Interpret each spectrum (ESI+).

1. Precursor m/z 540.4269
80.950 3
81.070 3
102.091 13 C5H12NO+
123.040 3
123.117 13 C9H15+
174.127 5
237.108 3
239.122 3
255.117 2
283.263 40 C18H35O2+
284.264 9
285.269 3
295.155 3
299.066 2
300.291 4
332.220 2
340.321 100 C21H42NO2+
341.325 17
345.236 3
353.198 3
366.332 5
540.427 17 C31H58NO6+ (precursor)
Interpretation: Ion C31H58NO6+, likely [M+H]+ of C31H57NO6; structure open. Likely class: Fatty Acyls. (p = 0.80). Observed at 444 s.
Structure candidates for C31H57NO6 [M+H]+, most likely first: CCCCCCCCCCCCCCCC(=O)OCCN1C(C)(C)CC(OC(=O)CCC(=O)O)CC1(C)C (in silico) (23%); not listed (77%)

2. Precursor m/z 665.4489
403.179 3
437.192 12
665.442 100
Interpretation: Ion formula probably C39H58FN4O4+. A better scan would help confirm this. Observed at 359 s.

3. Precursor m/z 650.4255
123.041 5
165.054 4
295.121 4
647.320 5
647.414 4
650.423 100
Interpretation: Ion formula probably C36H60NO9+. Observed at 432 s.

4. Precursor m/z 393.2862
175.031 2
209.129 8 C11H17N2O2+ (C10H20N2O lost)
275.181 3
292.199 9
293.187 7 C16H25N2O3+ (C5H12N2 lost)
302.185 8
376.260 100 C21H34N3O3+ (NH3 lost)
377.263 20
378.263 5
Interpretation: [M+NH4]+ of C21H33N3O3; best candidate, uncertain: CC(C)(C)C(=O)Nc1cc(NC(=O)C(C)(C)C)cc(NC(=O)C(C)(C)C)c1. Likely class: Benzene and substituted derivatives. (p = 0.67). Observed at 335 s.
Structure candidates for C21H33N3O3 [M+NH4]+, most likely first: CC(C)(C)C(=O)Nc1cc(NC(=O)C(C)(C)C)cc(NC(=O)C(C)(C)C)c1 (67%); N-[3,5-bis(2-methylbutanoylamino)phenyl]-2-methylbutanamide, CCC(C)C(=O)Nc1cc(NC(=O)C(C)CC)cc(NC(=O)C(C)CC)c1 (5%); not listed (28%)

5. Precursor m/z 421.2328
97.065 6 C6H9O+
141.090 5 C8H13O2+
146.942 5
146.982 46 C2H5NaO4P+
203.044 11 C6H13NaO4P+
221.055 24 C6H15NaO5P+
321.143 57 C12H27NaO6P+ (C6H12O lost)
322.149 11
341.263 6
363.248 6
419.183 67
421.231 100 C18H39NaO7P+ (precursor)
Interpretation: Ion C18H39NaO7P+, likely [M+Na]+ of C18H39O7P; structure open. (p = 0.94). Observed at 404 s.
Structure candidates for C18H39O7P [M+Na]+, most likely first: Tri(butoxyethyl)phosphate, CCCCOCCOP(=O)(OCCOCCCC)OCCOCCCC (16%); not listed (84%)

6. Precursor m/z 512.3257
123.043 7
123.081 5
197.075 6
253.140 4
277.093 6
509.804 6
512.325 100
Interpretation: Ion formula probably C29H48NNaO3P+. A better scan would help confirm this. Observed at 382 s.

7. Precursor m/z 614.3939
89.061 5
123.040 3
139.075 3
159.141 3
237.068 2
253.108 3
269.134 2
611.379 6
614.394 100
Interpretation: Ion formula probably C38H52N3O4+. A better scan would help confirm this. Observed at 405 s.

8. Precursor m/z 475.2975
123.043 4
147.120 3
193.082 4
237.110 3
237.147 5
251.046 100 C12H12O4P+
252.052 14
307.058 3
307.111 88 C16H20O4P+ (C12H24 lost)
308.111 20
309.117 3
325.120 7
363.174 78 C20H28O4P+ (C8H16 lost)
364.175 26
365.177 4
417.204 3
419.236 5 C24H36O4P+ (C4H8 lost)
420.240 3
Interpretation: Ion C28H44O4P+, likely [M+H]+ of C28H43O4P; structure open. (p = 0.90). Observed at 485 s.
Structure candidates for C28H43O4P [M+H]+, most likely first: bis(2,4-ditert-butylphenyl) hydrogen phosphate, CC(C)(C)c1ccc(OP(=O)(O)Oc2ccc(C(C)(C)C)cc2C(C)(C)C)c(C(C)(C)C)c1 (30%); bis(2,6-ditert-butylphenyl) hydrogen phosphate, CC(C)(C)c1cccc(C(C)(C)C)c1OP(=O)(O)Oc1c(C(C)(C)C)cccc1C(C)(C)C (7%); CC(C)(C)CC(C)(C)c1ccc(OP(=O)(O)Oc2ccc(C(C)(C)CC(C)(C)C)cc2)cc1 (4%); bis(3,5-ditert-butylphenyl) hydrogen phosphate, CC(C)(C)c1cc(OP(=O)(O)Oc2cc(C(C)(C)C)cc(C(C)(C)C)c2)cc(C(C)(C)C)c1 (3%); not listed (56%)

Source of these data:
Species: Rhinoceros unicornis
MS platform: maXis
Preparation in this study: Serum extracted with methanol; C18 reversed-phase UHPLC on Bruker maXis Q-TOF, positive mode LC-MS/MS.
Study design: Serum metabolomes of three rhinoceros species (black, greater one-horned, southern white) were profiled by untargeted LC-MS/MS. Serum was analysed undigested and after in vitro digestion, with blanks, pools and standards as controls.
Sample: treatment: undigested; extract: methanol; material: serum
Study: SD Zoo - Rhino serum - 2020
MassIVE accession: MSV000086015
